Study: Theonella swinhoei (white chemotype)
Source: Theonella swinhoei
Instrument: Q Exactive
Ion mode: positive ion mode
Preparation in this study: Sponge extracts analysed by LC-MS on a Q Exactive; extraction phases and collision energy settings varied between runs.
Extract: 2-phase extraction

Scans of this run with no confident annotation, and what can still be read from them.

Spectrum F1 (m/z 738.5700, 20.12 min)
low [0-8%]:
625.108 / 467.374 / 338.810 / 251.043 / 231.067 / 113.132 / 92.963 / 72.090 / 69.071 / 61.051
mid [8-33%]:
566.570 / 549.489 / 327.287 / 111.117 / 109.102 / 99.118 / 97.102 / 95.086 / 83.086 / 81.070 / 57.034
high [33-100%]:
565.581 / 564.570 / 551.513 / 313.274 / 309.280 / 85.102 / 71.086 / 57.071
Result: Fragments with one fitting formula: 113.132 C8H17+, 111.117 C8H15+, 109.102 C8H13+, 99.118 C7H15+, 97.102 C7H13+, 95.086 C7H11+, 85.102 C6H13+, 83.086 C6H11+, 81.070 C6H9+, 71.086 C5H11+, 69.071 C5H9+, 57.071 C4H9+, 57.034 C3H5O+. Candidate ion formulas, none certain: C43H80NO6S+, score 0.08.

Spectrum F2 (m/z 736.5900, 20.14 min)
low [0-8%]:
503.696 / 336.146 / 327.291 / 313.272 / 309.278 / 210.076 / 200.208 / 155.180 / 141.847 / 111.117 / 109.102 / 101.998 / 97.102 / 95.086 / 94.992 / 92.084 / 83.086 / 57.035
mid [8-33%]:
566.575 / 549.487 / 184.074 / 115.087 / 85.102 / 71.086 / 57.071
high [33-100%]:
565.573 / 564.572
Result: Fragments with one fitting formula: 115.087 C5H11N2O+, 85.102 C6H13+, 83.086 C6H11+, 71.086 C5H11+.

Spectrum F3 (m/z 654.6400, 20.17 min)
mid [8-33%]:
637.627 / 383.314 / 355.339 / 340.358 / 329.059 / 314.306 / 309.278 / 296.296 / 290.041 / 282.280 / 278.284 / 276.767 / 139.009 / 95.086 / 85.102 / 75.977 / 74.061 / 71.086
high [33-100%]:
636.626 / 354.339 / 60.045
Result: Probably Cer 41:0;O3, C41H83NO4, as [M+H]+. Confidence 0.85.
Annotated peaks: 60.045: C2H6NO+; 71.086: C5H11+; 74.061: C3H8NO+; 85.102: C6H13+; 95.086: C7H11+; 282.280: C18H36NO+; 296.296: C19H38NO+; 314.306: C19H40NO2+; 340.358: C22H46NO+; 354.339: C22H44NO2+
